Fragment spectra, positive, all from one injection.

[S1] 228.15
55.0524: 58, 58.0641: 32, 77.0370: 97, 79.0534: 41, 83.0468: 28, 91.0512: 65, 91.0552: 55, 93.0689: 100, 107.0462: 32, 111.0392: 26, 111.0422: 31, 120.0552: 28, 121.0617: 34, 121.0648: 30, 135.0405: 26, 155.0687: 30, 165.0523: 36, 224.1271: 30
Unassigned. RT 5.2 min.

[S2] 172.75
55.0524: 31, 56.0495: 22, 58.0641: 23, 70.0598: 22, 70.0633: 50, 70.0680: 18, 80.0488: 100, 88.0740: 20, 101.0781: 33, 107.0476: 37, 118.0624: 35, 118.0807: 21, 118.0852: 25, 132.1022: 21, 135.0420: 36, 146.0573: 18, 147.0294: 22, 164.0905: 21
Unknown. RT 2.6 min.

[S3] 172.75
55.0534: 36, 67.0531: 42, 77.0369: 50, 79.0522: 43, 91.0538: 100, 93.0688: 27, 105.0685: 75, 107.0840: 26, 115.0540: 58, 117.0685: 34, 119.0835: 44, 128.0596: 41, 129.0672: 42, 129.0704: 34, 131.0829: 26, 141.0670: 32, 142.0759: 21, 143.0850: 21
Unassigned. RT 7.4 min.

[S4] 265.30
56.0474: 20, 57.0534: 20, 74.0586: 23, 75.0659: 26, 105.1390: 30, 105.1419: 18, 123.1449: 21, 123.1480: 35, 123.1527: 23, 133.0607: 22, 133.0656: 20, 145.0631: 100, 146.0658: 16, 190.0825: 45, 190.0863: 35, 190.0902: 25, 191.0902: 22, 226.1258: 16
Unknown. RT 2.9 min.

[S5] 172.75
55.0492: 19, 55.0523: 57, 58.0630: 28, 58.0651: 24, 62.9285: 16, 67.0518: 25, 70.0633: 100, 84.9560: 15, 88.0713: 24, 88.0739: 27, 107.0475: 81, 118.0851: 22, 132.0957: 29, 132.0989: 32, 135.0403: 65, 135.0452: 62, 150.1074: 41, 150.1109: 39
Reads as inorganic or metal-containing ion. A better scan would help confirm this. RT 1.4 min.

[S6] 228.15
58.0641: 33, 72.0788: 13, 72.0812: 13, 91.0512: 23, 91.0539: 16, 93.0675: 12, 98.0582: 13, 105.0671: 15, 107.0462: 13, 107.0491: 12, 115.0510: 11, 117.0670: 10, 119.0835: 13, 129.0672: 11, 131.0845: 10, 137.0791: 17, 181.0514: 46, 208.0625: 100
Small ions: 91.0539 C7H7+, 72.0812 C4H10N+. Possible markers: 91.0539 (benzyl or tropylium). RT 6.8 min.

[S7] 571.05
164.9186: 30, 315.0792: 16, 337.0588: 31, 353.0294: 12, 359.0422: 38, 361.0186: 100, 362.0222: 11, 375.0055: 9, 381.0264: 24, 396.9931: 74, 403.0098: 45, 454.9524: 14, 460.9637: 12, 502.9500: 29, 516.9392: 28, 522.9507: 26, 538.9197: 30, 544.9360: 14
Reads as inorganic or metal-containing ion. RT 1.7 min.

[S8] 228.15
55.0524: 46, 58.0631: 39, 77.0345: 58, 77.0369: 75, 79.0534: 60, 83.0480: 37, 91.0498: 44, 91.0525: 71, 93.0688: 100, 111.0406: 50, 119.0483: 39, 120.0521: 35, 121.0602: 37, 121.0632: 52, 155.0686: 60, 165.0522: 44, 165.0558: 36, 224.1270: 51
No confident match or formula. RT 3.4 min.

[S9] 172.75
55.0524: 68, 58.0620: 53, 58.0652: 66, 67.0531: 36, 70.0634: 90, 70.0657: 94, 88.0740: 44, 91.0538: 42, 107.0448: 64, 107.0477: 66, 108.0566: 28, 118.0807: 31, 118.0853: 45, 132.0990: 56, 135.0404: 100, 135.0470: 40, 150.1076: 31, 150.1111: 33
Unassigned. RT 3.3 min.

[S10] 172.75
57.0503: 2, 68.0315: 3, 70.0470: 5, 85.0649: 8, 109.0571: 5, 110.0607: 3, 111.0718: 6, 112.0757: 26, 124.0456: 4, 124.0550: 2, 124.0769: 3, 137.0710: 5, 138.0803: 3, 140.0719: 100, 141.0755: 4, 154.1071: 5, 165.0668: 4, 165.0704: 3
Not annotated. RT 5.9 min.

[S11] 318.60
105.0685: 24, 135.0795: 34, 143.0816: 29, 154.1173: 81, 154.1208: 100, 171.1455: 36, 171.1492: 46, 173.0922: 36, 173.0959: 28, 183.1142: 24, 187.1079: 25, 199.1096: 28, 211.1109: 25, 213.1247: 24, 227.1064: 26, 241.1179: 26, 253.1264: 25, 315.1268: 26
Unassigned. RT 7.4 min.

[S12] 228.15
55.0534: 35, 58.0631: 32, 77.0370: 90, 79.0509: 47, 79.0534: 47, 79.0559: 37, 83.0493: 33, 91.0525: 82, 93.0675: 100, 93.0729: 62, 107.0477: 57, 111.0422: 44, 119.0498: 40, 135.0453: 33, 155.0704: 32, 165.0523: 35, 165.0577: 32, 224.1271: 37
No confident match or formula. RT 1.0 min.

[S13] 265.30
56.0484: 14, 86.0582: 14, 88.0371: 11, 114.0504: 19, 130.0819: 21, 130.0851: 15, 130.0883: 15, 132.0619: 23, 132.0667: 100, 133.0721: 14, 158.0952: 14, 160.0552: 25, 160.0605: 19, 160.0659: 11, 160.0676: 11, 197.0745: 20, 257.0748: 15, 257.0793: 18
Unknown. RT 2.1 min.

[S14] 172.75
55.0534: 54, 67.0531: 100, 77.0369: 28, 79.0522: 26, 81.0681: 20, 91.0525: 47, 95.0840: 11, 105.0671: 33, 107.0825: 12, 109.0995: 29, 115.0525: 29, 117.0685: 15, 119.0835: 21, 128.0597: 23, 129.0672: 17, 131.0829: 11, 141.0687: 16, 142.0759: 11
Not annotated. RT 7.1 min.

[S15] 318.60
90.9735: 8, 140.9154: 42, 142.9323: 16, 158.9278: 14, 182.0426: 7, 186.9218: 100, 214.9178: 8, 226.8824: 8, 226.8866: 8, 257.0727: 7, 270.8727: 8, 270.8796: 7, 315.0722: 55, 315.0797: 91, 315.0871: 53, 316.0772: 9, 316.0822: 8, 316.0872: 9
Reads as inorganic or metal-containing ion. RT 1.6 min.

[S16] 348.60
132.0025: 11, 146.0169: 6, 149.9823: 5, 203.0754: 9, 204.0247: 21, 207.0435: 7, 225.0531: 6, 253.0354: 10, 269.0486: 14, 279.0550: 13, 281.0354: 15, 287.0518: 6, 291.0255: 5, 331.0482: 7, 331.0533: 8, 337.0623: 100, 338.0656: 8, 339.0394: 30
Reads as inorganic or metal-containing ion. A better scan would help confirm this. RT 1.8 min.

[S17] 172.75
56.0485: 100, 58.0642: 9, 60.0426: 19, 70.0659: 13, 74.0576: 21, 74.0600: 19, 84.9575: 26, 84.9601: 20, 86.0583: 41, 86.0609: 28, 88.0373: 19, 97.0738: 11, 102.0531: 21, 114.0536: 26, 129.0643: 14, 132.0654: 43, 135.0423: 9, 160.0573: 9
Reads as inorganic or metal-containing ion. A better scan would help confirm this. RT 1.8 min.

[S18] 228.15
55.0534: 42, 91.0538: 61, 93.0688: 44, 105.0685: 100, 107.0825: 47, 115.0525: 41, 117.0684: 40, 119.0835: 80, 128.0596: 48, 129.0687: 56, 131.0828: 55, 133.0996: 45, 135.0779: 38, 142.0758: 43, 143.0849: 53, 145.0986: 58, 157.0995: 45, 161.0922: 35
Unassigned. RT 7.7 min.

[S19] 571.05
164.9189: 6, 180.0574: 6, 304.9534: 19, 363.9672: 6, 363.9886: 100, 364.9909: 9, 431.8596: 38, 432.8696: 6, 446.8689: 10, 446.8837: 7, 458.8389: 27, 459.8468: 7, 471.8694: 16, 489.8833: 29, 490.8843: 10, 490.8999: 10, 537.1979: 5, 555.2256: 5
Reads as inorganic or metal-containing ion. RT 2.6 min.

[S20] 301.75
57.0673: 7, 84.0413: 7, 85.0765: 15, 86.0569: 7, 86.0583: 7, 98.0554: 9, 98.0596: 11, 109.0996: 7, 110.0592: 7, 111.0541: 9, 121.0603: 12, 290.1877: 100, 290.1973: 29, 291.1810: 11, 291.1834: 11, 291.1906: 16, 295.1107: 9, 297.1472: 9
Small ions: 85.0765 C4H9N2+. RT 5.1 min.

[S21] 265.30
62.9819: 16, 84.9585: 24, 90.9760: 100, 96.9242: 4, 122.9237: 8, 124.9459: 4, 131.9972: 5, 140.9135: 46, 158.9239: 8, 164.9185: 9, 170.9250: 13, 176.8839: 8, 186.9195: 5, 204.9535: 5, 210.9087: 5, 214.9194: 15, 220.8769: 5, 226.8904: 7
Reads as inorganic or metal-containing ion. RT 1.6 min.

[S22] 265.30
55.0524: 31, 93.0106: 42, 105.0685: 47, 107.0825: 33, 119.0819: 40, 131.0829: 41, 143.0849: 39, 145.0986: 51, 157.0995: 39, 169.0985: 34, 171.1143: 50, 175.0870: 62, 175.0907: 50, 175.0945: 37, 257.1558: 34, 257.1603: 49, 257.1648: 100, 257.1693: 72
No annotation. RT 8.5 min.

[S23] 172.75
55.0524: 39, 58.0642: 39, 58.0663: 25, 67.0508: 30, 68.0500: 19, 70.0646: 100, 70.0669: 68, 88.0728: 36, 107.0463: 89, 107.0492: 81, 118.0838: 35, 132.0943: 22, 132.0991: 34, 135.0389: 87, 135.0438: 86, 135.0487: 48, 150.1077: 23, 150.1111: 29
Unassigned. RT 0.5 min.

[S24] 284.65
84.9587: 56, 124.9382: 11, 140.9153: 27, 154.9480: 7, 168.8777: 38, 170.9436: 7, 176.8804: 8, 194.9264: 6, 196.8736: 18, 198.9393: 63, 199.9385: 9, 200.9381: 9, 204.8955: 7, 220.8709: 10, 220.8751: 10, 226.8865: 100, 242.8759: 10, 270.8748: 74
Reads as inorganic or metal-containing ion. RT 1.5 min.

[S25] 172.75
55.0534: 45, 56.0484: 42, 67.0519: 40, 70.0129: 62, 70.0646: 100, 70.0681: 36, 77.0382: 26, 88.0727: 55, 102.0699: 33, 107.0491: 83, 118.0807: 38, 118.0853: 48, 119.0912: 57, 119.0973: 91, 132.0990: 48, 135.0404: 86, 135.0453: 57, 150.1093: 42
No annotation. RT 4.3 min.

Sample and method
Species named by the depositors: Water
Material: drinking water passive sampler extract
Method: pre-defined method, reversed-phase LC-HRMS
